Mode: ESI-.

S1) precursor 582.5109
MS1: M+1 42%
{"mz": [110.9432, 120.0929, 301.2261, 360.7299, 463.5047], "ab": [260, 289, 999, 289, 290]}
Ion formula probably C35H68NO5-. Much of the strong signal is not assigned to this ion. Elutes at 1004 s. Collision energy 25.

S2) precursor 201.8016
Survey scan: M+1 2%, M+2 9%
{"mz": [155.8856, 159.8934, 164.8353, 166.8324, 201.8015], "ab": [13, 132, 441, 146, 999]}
Likely inorganic or metal-containing ion. Estimated probability 0.80. Elutes at 1117 s. Collision energy 25.

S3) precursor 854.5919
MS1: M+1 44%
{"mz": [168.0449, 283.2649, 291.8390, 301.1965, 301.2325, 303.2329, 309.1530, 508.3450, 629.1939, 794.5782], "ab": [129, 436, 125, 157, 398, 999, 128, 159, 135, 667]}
[M+HCOO]- of PC 38:4, C46H84NO8P. Elutes at 1151 s. Collision energy 25.

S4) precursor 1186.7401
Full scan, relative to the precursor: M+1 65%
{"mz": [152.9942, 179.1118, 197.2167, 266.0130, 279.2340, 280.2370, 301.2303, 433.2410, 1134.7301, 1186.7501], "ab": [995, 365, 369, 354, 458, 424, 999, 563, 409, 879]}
Ion formula probably C63H111O16P2-. The selected precursor is its M+1 isotope peak. Elutes at 1102 s. Collision energy 25.

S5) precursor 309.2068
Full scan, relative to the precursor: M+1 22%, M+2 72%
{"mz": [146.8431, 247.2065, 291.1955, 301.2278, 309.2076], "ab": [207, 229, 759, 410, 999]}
Ion formula probably C18H29O4-. Estimated probability 0.68. Elutes at 967 s. Collision energy 25.
Peak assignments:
- m/z 309.2076 precursor
- m/z 291.1955 C18H27O3-
- m/z 247.2065 C17H27O-

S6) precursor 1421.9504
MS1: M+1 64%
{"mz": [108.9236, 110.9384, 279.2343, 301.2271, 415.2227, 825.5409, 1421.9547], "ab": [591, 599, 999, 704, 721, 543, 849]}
Ion formula probably C79H139O17P2-. Elutes at 1012 s. Collision energy 25.

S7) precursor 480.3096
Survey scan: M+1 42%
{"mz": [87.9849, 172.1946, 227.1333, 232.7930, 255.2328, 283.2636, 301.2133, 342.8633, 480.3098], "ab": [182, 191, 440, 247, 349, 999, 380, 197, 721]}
Tentatively the lipid LPE 18:0 (C23H48NO7P, [M-H]-). Elutes at 1150 s. Collision energy 25.

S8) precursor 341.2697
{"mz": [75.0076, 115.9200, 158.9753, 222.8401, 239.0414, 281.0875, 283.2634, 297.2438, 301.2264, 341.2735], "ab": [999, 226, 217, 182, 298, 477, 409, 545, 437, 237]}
Ion formula probably C20H37O4-. This ion alone may not settle the call. The spectrum may be mixed. Elutes at 1078 s. Collision energy 25.

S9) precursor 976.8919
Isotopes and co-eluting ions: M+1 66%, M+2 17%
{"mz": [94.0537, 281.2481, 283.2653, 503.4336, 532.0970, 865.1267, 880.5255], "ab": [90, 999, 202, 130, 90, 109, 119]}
Ion formula probably C61H118NO7-. Estimated probability 0.72. Elutes at 1020 s. Collision energy 25.
Peak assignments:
- m/z 503.4336 C32H57NO3-•
- m/z 281.2481 C18H33O2-

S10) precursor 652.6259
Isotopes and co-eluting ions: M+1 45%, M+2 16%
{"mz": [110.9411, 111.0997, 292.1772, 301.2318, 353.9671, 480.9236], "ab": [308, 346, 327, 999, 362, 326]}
Ion formula probably C41H82NO4-. A better scan would help confirm this. Much of the strong signal is not assigned to this ion. Elutes at 858 s. Collision energy 25.

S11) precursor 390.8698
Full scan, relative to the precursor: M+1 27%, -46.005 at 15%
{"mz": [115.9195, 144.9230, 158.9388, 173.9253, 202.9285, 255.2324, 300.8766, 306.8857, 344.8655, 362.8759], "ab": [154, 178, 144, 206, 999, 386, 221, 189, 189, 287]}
Likely inorganic or metal-containing ion. Estimated probability 0.80. Elutes at 1005 s. Collision energy 25.

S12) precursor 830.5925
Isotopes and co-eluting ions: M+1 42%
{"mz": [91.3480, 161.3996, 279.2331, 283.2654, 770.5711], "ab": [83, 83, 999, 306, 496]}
C45H85NO10P-; most likely C44H84NO8P as [M+HCOO]-. No structure assigned. Class: Glycerophospholipids. Estimated probability 1.00. Elutes at 1014 s. Collision energy 25.
Peak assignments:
- m/z 770.5711 C43H81NO8P-
- m/z 279.2331 C18H31O2-

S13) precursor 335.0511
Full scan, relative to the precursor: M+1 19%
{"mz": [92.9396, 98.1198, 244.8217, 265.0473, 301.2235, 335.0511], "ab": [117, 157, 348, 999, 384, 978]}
Bisphenol AF, Oc1ccc(C(c2ccc(O)cc2)(C(F)(F)F)C(F)(F)F)cc1 or a close isomer (C15H10F6O2, [M-H]-). Elutes at 1072 s. Collision energy 25.

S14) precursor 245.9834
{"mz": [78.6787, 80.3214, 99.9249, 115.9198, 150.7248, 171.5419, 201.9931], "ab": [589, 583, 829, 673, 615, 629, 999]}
Likely inorganic or metal-containing ion. Estimated probability 0.80. Elutes at 995 s. Collision energy 25.

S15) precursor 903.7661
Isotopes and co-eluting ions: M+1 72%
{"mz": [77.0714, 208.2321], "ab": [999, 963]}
Ion formula probably C56H103O8-. A better scan would help confirm this. Much of the strong signal is not assigned to this ion. Elutes at 1014 s. Collision energy 25.

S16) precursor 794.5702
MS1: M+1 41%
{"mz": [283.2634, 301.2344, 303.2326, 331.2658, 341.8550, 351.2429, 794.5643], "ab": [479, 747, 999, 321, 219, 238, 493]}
C45H81NO8P-; most likely C45H82NO8P as [M-H]-. No structure assigned. Elutes at 977 s. Collision energy 25.

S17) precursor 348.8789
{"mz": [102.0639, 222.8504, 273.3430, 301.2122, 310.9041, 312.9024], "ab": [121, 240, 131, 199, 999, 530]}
Likely inorganic or metal-containing ion. Estimated probability 0.65. Elutes at 1131 s. Collision energy 25.

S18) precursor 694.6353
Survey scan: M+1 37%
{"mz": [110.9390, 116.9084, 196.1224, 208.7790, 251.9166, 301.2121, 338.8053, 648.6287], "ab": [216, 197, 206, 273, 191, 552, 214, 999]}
Ion formula probably C43H84NO5-. Much of the strong signal is not assigned to this ion. Elutes at 1168 s. Collision energy 25.

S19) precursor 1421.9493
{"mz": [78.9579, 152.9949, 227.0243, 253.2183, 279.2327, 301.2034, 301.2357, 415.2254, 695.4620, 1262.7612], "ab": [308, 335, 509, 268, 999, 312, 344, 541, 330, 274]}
C79H139O17P2-; most likely C79H140O17P2 as [M-H]-. No structure assigned. Elutes at 1082 s. Collision energy 25.

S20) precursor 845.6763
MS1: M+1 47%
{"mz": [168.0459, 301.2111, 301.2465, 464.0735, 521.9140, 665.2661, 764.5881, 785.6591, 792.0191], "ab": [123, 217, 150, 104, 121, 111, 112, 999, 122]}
Ion formula probably C47H94N2O8P-. Elutes at 1004 s. Collision energy 25.

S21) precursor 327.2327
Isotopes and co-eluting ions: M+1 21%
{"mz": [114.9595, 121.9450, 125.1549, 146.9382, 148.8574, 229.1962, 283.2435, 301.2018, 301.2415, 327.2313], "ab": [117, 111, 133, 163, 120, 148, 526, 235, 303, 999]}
C22H31O2-; most likely C22H32O2 as [M-H]-. No structure assigned. Elutes at 860 s. Collision energy 25.

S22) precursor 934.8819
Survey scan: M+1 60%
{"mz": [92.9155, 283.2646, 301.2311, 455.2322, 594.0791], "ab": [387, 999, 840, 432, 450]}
Ion formula probably C59H116NO6-. Much of the strong signal is not assigned to this ion. Elutes at 1042 s. Collision energy 25.

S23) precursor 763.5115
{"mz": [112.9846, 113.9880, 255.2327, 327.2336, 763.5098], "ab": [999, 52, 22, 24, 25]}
The ion is C43H73NO8P-. The selected precursor is its M+1 isotope peak. The spectrum may be mixed. Elutes at 864 s. Collision energy 25.

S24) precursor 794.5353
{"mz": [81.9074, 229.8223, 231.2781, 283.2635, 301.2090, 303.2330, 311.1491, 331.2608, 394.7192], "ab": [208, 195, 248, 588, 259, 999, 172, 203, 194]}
Tentatively the lipid PS O-38:5 (C44H78NO9P, [M-H]-). Estimated probability 0.59. Elutes at 1005 s. Collision energy 25.
Peak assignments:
- m/z 311.1491 C16H23O6-
- m/z 303.2330 C20H31O2-
- m/z 283.2635 C18H35O2-

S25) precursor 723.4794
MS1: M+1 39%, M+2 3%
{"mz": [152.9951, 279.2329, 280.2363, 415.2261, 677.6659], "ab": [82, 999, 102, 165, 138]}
Likely multiply charged ion. This ion alone may not settle the call. Estimated probability 0.90. Elutes at 912 s. Collision energy 25.

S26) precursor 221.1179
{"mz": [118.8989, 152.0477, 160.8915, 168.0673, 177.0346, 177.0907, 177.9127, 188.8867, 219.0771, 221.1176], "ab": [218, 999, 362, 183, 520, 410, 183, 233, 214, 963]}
Ion formula probably C13H17O3-. The spectrum may be mixed. Elutes at 945 s. Collision energy 25.

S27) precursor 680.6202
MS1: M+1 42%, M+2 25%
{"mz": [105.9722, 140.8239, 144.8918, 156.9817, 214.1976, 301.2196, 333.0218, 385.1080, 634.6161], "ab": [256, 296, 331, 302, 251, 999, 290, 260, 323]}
Ion formula probably C42H82NO5-. Much of the strong signal is not assigned to this ion. Elutes at 967 s. Collision energy 25.

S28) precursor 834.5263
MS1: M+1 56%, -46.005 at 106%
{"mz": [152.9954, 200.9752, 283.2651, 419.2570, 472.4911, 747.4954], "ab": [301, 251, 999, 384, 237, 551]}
The ion is C46H77NO10P-. Estimated probability 1.00. Elutes at 986 s. Collision energy 25.
Peak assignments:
- m/z 747.4954 C43H72O8P-
- m/z 419.2570 C21H40O6P-
- m/z 152.9954 C3H6O5P-

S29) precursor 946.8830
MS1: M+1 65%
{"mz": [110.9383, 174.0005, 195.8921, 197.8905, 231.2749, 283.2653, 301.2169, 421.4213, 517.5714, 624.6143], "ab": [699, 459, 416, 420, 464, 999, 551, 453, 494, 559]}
Ion formula probably C60H116NO6-. A better scan would help confirm this. Much of the strong signal is not assigned to this ion. Elutes at 1040 s. Collision energy 25.

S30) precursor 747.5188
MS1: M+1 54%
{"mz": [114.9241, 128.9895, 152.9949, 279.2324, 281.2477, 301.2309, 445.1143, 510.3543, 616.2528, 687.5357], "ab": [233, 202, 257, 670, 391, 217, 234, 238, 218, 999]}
Ion formula probably C40H76O10P-. Estimated probability 0.84. Elutes at 1004 s. Collision energy 25.
Peak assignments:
- m/z 510.3543 C29H50O7-•
- m/z 281.2477 C18H33O2-
- m/z 279.2324 C18H31O2-
- m/z 152.9949 C3H6O5P-

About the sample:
Source: Mus musculus
Instrument: Thermo Q Exactive Plus Orbitrap
Sample metadata: material: liver; method: negative mode, reversed phase C18; treatment: 24 h fasting, no NAC; genotype: wild type; chromatography: Reversed phase; ACQUITY UPLC CSH C18 (100 x 2.1mm,1.7um)
Study: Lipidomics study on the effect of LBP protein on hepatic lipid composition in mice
